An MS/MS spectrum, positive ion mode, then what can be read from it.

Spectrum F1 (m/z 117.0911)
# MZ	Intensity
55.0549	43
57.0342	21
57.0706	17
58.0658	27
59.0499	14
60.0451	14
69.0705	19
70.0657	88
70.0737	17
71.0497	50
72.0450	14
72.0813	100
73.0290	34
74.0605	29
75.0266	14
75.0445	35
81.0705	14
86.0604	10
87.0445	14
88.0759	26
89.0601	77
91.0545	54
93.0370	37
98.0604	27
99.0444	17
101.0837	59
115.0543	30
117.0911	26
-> Precursor loses C2H4 to 89.0601, C3H6 to 75.0445, C2H6O to 71.0497, C2H4O2 to 57.0706. By mass alone: 89.0601 C4H9O2+, 88.0759 C4H10NO+, 87.0445 C4H7O2+, 86.0604 C4H8NO+, 75.0445 C3H7O2+, 74.0605 C3H8NO+, 73.0290 C3H5O2+, 72.0813 C4H10N+, 72.0450 C3H6NO+, 71.0497 C4H7O+, 70.0657 C4H8N+, 69.0705 C5H9+, 60.0451 C2H6NO+, 59.0499 C3H7O+, 58.0658 C3H8N+, 57.0706 C4H9+, 57.0342 C3H5O+, 55.0549 C4H7+. Often a marker: 89.0601 (polyethylene glycol unit), 70.0657 (proline immonium); isomers are possible. No confident formula. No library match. Retention 0.2 min.

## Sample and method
Instrument: Q Exactive
Preparation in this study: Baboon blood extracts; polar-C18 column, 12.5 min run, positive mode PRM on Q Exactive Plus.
Run type: standard
Method: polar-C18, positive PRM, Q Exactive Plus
Data set: Massive UTEP BB Pos PRM 04192019
